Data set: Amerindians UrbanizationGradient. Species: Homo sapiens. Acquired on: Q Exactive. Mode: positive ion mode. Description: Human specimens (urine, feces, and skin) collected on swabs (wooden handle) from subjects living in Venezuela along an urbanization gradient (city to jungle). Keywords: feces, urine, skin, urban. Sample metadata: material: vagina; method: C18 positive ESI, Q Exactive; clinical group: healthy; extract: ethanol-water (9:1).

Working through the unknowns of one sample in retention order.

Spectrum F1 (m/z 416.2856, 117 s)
89.060 (100.00%)[C4H9O2+] 133.086 (78.76%)[C6H13O3+] 177.112 (26.12%)[C8H17O4+] 371.228 (40.14%)[C16H35O9+ (loss of C2H7N)] 416.286 (8.25%)[C18H42NO9+ precursor]
Best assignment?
C18H42NO9+; most likely C18H38O9 as [M+NH4]+. No structure assigned. Likely class: Organooxygen compounds. Confidence 0.84.
Chance of each structure for C18H38O9 [M+NH4]+: 3,6,9,12,15,18,21,24-octaoxahexacosan-1-ol, CCOCCOCCOCCOCCOCCOCCOCCOCCO 0.41; other 0.59

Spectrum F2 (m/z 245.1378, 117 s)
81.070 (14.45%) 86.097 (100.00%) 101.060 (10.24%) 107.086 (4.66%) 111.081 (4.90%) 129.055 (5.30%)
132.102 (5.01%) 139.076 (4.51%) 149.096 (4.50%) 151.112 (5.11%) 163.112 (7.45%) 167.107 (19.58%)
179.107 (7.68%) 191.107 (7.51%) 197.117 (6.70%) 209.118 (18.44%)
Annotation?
Mass differences fit 2 H2O to 209.118. Fragments with one fitting formula: 151.112 C10H15O+, 129.055 C6H9O3+, 101.060 C5H9O2+, 86.097 C5H12N+, 81.070 C6H9+. Possible markers: 86.097 (leucine or isoleucine immonium).

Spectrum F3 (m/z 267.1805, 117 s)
59.050 (93.50%)[C3H7O+] 85.065 (7.40%)[C5H9O+] 89.060 (100.00%)[C4H9O2+] 95.086 (6.62%)[C7H11+] 99.044 (15.85%)[C5H7O2+] 101.060 (11.30%)[C5H9O2+]
103.075 (33.68%)[C5H11O2+] 107.086 (6.64%)[C8H11+] 109.065 (13.17%)[C7H9O+] 121.065 (7.08%)[C8H9O+] 121.101 (10.16%)[C9H13+] 123.081 (12.90%)[C8H11O+]
125.060 (6.77%)[C7H9O2+] 133.086 (26.12%)[C6H13O3+] 135.080 (5.99%)[C9H11O+] 145.101 (7.39%)[C11H13+] 147.102 (10.23%)[C7H15O3+] 149.096 (13.95%)[C10H13O+]
151.097 (11.74%)[C6H15O4+] 167.107 (11.91%)[C10H15O2+] 173.096 (12.48%) 189.128 (13.15%) 191.107 (15.43%) 207.138 (8.35%)
209.118 (35.37%) 213.127 (6.93%) 231.138 (14.20%) 249.149 (25.15%)
Best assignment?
Best ion formula, uncertain: C12H27O6+. Confidence 0.56.

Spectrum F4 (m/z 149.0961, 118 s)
55.018 (5.08%)[C3H3O+ (loss of C7H10)] 56.965 (9.91%) 59.050 (3.36%)[C3H7O+ (loss of C7H6)] 69.034 (4.64%)[C4H5O+ (loss of C6H8)] 73.065 (4.35%)[C4H9O+ (loss of C6H4)] 79.055 (6.11%)[C6H7+ (loss of C4H6O)]
91.054 (17.22%)[C7H7+ (loss of C3H6O)] 93.070 (17.15%)[C7H9+ (loss of C3H4O)] 99.003 (13.20%) 103.054 (2.78%)[C8H7+ (loss of C2H6O)] 105.070 (13.71%)[C8H9+ (loss of C2H4O)] 105.963 (3.24%)
107.049 (8.84%)[C7H7O+ (loss of C3H6)] 107.086 (24.85%)[C8H11+ (loss of C2H2O)] 107.951 (2.93%) 109.065 (3.39%)[C7H9O+ (loss of C3H4)] 116.062 (3.16%) 121.028 (4.17%)
121.065 (16.37%)[C8H9O+ (loss of C2H4)] 121.101 (23.67%)[C9H13+ (loss of CO)] 122.019 (38.62%) 125.961 (3.42%) 129.039 (3.41%) 130.967 (2.94%)
131.086 (21.24%)[C10H11+ (loss of H2O)] 132.004 (7.68%) 138.044 (3.22%) 149.096 (100.00%)[C10H13O+ precursor]
What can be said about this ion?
Ion formula C10H13O+; adduct and structure open. Confidence 1.00.

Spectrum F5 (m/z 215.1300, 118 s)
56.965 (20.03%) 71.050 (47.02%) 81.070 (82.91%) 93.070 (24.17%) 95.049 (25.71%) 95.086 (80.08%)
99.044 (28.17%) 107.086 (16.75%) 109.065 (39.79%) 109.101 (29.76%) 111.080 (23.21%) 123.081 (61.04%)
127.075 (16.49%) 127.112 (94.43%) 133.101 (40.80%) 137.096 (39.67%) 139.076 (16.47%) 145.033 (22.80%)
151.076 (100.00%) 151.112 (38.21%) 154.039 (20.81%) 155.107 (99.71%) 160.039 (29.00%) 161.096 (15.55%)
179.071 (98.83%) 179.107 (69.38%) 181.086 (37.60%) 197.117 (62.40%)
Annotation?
Fragments with one fitting formula: 155.107 C9H15O2+, 151.112 C10H15O+, 137.096 C9H13O+, 109.101 C8H13+, 107.086 C8H11+, 95.086 C7H11+, 93.070 C7H9+, 81.070 C6H9+, 71.050 C4H7O+.

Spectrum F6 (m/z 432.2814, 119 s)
87.044 (6.77%)[C4H7O2+] 89.060 (100.00%)[C4H9O2+] 133.086 (67.43%)[C6H13O3+] 177.112 (20.30%)[C8H17O4+] 207.138 (8.81%)[C13H19O2+] 371.228 (32.69%)[C16H35O9+ (loss of C2H7NO)]
Annotation?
[M+NH4]+ of C18H38O10, probably Nonaethylene glycol, OCCOCCOCCOCCOCCOCCOCCOCCOCCO. Likely class: Organooxygen compounds. Confidence 0.86.
Chance of each structure for C18H38O10 [M+NH4]+: Nonaethylene glycol, OCCOCCOCCOCCOCCOCCOCCOCCOCCO 0.86; other 0.14

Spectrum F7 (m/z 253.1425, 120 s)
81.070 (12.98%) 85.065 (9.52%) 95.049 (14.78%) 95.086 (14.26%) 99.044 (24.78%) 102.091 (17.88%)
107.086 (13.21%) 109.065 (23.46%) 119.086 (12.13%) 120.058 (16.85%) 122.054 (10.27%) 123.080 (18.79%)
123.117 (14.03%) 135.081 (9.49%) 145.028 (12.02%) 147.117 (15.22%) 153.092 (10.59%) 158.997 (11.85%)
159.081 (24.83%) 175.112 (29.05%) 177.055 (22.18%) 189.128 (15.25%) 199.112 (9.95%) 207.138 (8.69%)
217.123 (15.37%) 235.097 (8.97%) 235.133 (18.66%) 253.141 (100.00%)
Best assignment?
Mass differences fit H2O to 235.133, 2 H2O to 217.123, CH2O2 + H2O to 189.128, C6H10O4 to 107.086. Fragments with one fitting formula: 153.092 C9H13O2+, 147.117 C11H15+, 135.081 C9H11O+, 123.117 C9H15+, 119.086 C9H11+, 109.065 C7H9O+, 107.086 C8H11+, 102.091 C5H12NO+, 99.044 C5H7O2+, 95.086 C7H11+, 95.049 C6H7O+, 85.065 C5H9O+, 81.070 C6H9+.

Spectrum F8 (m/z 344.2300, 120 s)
83.049 (7.23%)[C5H7O+] 86.096 (7.23%) 87.044 (42.58%)[C4H7O2+] 89.060 (96.58%)[C4H9O2+] 95.049 (9.01%)[C6H7O+] 99.044 (12.40%)[C5H7O2+]
101.060 (100.00%)[C5H9O2+] 109.065 (8.18%)[C7H9O+] 123.044 (7.09%)[C7H7O2+] 123.080 (7.60%)[C8H11O+] 127.076 (13.44%)[C7H11O2+] 133.086 (57.47%)[C6H13O3+]
137.060 (13.68%)[C8H9O2+] 145.086 (10.33%)[C7H13O3+] 149.097 (4.16%)[C10H13O+] 151.076 (4.21%)[C9H11O2+] 177.112 (11.83%)[C8H17O4+] 181.050 (19.06%)
182.053 (8.73%) 189.112 (9.72%)[C9H17O4+] 201.043 (10.72%) 229.075 (4.22%) 243.054 (13.16%) 262.991 (4.09%)
281.105 (12.50%) 299.116 (35.45%) 317.125 (13.18%) 327.201 (19.34%)[C14H31O8+ (loss of NH3)]
Annotation?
[M+NH4]+ of C14H30O8, probably heptaethylene glycol, OCCOCCOCCOCCOCCOCCOCCO. A better scan would help confirm this. Confidence 0.73.
Chance of each structure for C14H30O8 [M+NH4]+: heptaethylene glycol, OCCOCCOCCOCCOCCOCCOCCO 0.73; other 0.27

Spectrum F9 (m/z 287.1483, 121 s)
95.049 (4.68%)[C6H7O+] 99.044 (4.04%)[C5H7O2+] 107.049 (32.74%)[C7H7O+] 135.081 (18.14%)[C9H11O+] 163.076 (55.57%) 167.070 (100.00%)[C9H11O3+]
183.102 (9.77%)[C10H15O3+] 193.086 (7.18%)[C11H13O3+ (loss of C3H10O3)] 195.102 (41.24%)[C11H15O3+ (loss of C3H8O3)] 207.138 (4.31%)[C13H19O2+ (loss of CH4O4)] 211.097 (7.59%)[C11H15O4+ (loss of C3H8O2)] 213.112 (33.59%)[C11H17O4+ (loss of C3H6O2)]
Identity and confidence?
C14H23O6+; most likely C14H22O6 as [M+H]+. No structure assigned. Confidence 0.86.
Chance of each structure for C14H22O6 [M+H]+: COc1cc(CCCO)cc(OC)c1OC(CO)CO 0.14; other 0.86

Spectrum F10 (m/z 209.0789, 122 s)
71.050 (16.59%)[C4H7O+] 84.960 (21.20%) 85.065 (8.08%)[C5H9O+] 93.070 (7.23%)[C7H9+] 95.049 (5.77%)[C6H7O+] 95.086 (5.14%)[C7H11+]
99.044 (6.81%)[C5H7O2+] 102.970 (4.71%) 105.070 (6.68%)[C8H9+] 107.086 (7.76%)[C8H11+] 109.065 (9.31%)[C7H9O+] 119.086 (13.62%)
121.065 (6.10%)[C8H9O+ (loss of CH5NaO3)] 121.101 (7.24%) 123.081 (16.49%)[C8H11O+ (loss of CH3NaO3)] 125.023 (6.88%)[C6H5O3+ (loss of C3H9NaO)] 131.086 (8.21%) 133.101 (13.24%)
143.997 (6.21%) 149.060 (8.23%)[C9H9O2+ (loss of H5NaO2)] 149.096 (10.50%) 149.133 (5.20%) 150.100 (4.82%) 151.112 (15.49%)
167.070 (5.46%)[C9H11O3+ (loss of H3NaO)] 173.133 (7.31%) 177.055 (5.82%) 209.079 (100.00%)[C9H14NaO4+ precursor]
Annotation?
Best ion formula, uncertain: C9H14NaO4+. Confidence 0.56.

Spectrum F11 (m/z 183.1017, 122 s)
56.965 (10.61%) 71.050 (16.78%)[C4H7O+] 72.937 (13.64%) 79.054 (10.35%)[C6H7+] 81.070 (32.98%)[C6H9+] 93.070 (39.55%)[C7H9+ (loss of C3H6O3)]
95.049 (30.81%)[C6H7O+ (loss of C4H8O2)] 95.086 (44.17%)[C7H11+ (loss of C3H4O3)] 97.065 (40.31%)[C6H9O+ (loss of C4H6O2)] 99.044 (72.51%)[C5H7O2+ (loss of C5H8O)] 109.065 (64.55%)[C7H9O+ (loss of C3H6O2)] 109.101 (19.43%)[C8H13+ (loss of C2H2O3)]
113.964 (100.00%) 119.086 (29.47%)[C9H11+ (loss of CH2O2 + H2O)] 123.044 (29.81%)[C7H7O2+ (loss of C3H8O)] 123.081 (75.29%)[C8H11O+ (loss of C2H4O2)] 125.060 (89.60%)[C7H9O2+ (loss of C3H6O)] 127.075 (12.27%)[C7H11O2+ (loss of C3H4O)]
131.974 (45.80%) 133.029 (14.42%) 137.096 (64.36%)[C9H13O+ (loss of CH2O2)] 141.091 (11.59%)[C8H13O2+ (loss of C2H2O)] 141.959 (17.54%) 147.081 (26.15%)[C10H11O+ (loss of 2 H2O)]
155.107 (24.94%)[C9H15O2+ (loss of CO)] 159.969 (21.66%) 165.091 (81.54%)[C10H13O2+ (loss of H2O)] 183.102 (43.82%)[C10H15O3+ precursor]
Best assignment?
C10H15O3+; most likely C10H14O3 as [M+H]+. No structure assigned. Confidence 0.83.

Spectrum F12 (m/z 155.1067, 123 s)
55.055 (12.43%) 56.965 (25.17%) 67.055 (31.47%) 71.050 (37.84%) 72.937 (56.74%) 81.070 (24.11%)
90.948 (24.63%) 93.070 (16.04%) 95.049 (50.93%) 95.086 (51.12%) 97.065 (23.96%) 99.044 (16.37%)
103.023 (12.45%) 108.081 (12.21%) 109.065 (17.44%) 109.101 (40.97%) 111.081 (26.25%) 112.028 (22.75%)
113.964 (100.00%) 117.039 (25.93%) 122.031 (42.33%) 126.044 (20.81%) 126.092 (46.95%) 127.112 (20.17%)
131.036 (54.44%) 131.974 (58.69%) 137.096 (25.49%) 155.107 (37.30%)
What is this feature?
Ion formula C9H15O2+; adduct and structure open. Some main peaks are unassigned, so the spectrum may be mixed.

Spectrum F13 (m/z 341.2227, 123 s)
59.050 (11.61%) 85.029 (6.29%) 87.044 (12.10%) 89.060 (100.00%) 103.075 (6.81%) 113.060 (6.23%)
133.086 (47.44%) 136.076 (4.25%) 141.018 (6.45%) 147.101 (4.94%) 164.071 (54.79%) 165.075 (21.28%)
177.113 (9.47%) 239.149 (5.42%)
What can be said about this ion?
Fragments with one fitting formula: 133.086 C6H13O3+, 113.060 C6H9O2+, 103.075 C5H11O2+, 89.060 C4H9O2+, 87.044 C4H7O2+, 85.029 C4H5O2+, 59.050 C3H7O+. Possible markers: 133.086 (polyethylene glycol unit), 89.060 (polyethylene glycol unit).

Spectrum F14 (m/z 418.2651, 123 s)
73.029 (4.21%)[C3H5O2+] 87.044 (100.00%)[C4H7O2+] 89.060 (27.37%)[C4H9O2+] 101.060 (4.83%)[C5H9O2+] 103.039 (13.02%)[C4H7O3+] 113.060 (10.71%)[C6H9O2+]
131.071 (16.74%)[C6H11O3+] 133.086 (15.87%)[C6H13O3+] 175.097 (9.17%)[C8H15O4+] 351.202 (4.03%)[C16H31O8+ (loss of CH9NO2)]
Which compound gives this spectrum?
[M+NH4]+ of C17H36O10; a weak lead is COC(O)COCCOCCOCCOCCOCCOCCOCCO or something close to it. Confidence 0.50.
Chance of each structure for C17H36O10 [M+NH4]+: COC(O)COCCOCCOCCOCCOCCOCCOCCO 0.17; other 0.83

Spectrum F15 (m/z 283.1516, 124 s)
89.060 (1.62%)[C4H9O2+] 95.049 (2.55%)[C6H7O+] 98.975 (1.42%) 99.044 (3.29%)[C5H7O2+] 109.065 (1.24%)[C7H9O+] 119.086 (1.44%)[C9H11+]
123.080 (2.67%)[C8H11O+] 145.101 (1.53%)[C11H13+] 158.997 (1.83%) 177.007 (1.45%) 187.112 (1.53%)[C13H15O+ (loss of H9NaO4)] 199.112 (2.24%)
205.122 (1.51%)[C13H17O2+ (loss of H7NaO3)] 207.102 (1.32%) 217.123 (1.32%) 227.076 (3.48%) 229.122 (1.61%) 242.081 (1.49%)
243.054 (1.47%) 247.133 (3.60%) 251.086 (7.17%) 259.026 (1.40%) 265.141 (30.81%)[C13H22NaO4+ (loss of H2O)] 266.144 (1.38%)
283.151 (100.00%)[C13H24NaO5+ precursor]
Annotation?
Best ion formula, uncertain: C13H24NaO5+. A better scan would help confirm this. Confidence 0.85.

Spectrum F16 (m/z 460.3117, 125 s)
87.044 (5.26%)[C4H7O2+] 89.060 (100.00%)[C4H9O2+] 133.086 (79.83%)[C6H13O3+] 177.112 (25.93%)[C8H17O4+] 221.139 (4.60%)[C10H21O5+] 415.254 (26.22%)[C18H39O10+ (loss of C2H7N)]
460.312 (7.75%)[C20H46NO10+ precursor]
Best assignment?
Tentatively PEG-10EO, CCOCCOCCOCCOCCOCCOCCOCCOCCOCCO (C20H42O10, [M+NH4]+). Likely class: Organooxygen compounds. Confidence 0.55.
Chance of each structure for C20H42O10 [M+NH4]+: PEG-10EO, CCOCCOCCOCCOCCOCCOCCOCCOCCOCCO 0.55; other 0.45

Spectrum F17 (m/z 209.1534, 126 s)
71.050 (51.56%)[C4H7O+] 81.070 (12.50%)[C6H9+] 84.960 (25.98%) 85.065 (11.54%)[C5H9O+] 93.070 (22.34%)[C7H9+] 95.086 (14.34%)[C7H11+]
99.044 (34.91%)[C5H7O2+] 99.081 (27.44%)[C6H11O+] 105.070 (23.97%)[C8H9+] 107.086 (29.76%)[C8H11+] 109.065 (20.15%)[C7H9O+] 119.086 (35.52%)[C9H11+ (loss of C4H10O2)]
121.065 (11.02%)[C8H9O+ (loss of C5H12O)] 121.101 (21.96%)[C9H13+ (loss of C4H8O2)] 123.081 (25.12%)[C8H11O+ (loss of C5H10O)] 125.096 (13.67%)[C8H13O+ (loss of C5H8O)] 131.086 (37.30%)[C10H11+ (loss of C3H10O2)] 133.101 (39.62%)[C10H13+ (loss of C3H8O2)]
135.044 (100.00%) 149.096 (33.84%)[C10H13O+ (loss of C3H8O)] 149.133 (13.50%)[C11H17+ (loss of C2H4O2)] 151.076 (16.17%)[C9H11O2+ (loss of C4H10)] 151.112 (40.62%)[C10H15O+ (loss of C3H6O)] 153.091 (14.88%)[C9H13O2+ (loss of C4H8)]
173.133 (22.00%)[C13H17+ (loss of 2 H2O)] 191.107 (13.79%) 191.143 (16.82%)[C13H19O+ (loss of H2O)] 209.154 (19.03%)[C13H21O2+ precursor]
Which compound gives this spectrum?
C13H21O2+; most likely C13H20O2 as [M+H]+. No structure assigned. Confidence 0.81.
Chance of each structure for C13H20O2 [M+H]+: CC(=O)C=CC12OC1(C)CCCC2(C)C 0.04; CC(=O)C=CC1C(C)=CC(O)CC1(C)C 0.04; CC(=O)C=CC1C(C)=CCC(O)C1(C)C 0.03; other 0.89

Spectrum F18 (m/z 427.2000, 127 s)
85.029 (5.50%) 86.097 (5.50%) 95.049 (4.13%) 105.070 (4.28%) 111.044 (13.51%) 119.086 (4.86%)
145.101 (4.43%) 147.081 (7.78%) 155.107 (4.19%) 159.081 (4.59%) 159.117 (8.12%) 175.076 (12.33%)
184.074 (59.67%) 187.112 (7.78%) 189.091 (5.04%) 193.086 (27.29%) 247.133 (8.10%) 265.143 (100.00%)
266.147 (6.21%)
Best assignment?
Probably not a sample metabolite as such: calcium adduct ion, CaC18H33N3O6+. Confidence 0.51.

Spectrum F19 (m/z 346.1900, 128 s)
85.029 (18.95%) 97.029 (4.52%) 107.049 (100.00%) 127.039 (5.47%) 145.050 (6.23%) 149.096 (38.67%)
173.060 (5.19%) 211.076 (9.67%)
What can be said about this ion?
Fragments with one fitting formula: 149.096 C10H13O+, 127.039 C6H7O3+, 107.049 C7H7O+, 85.029 C4H5O2+.
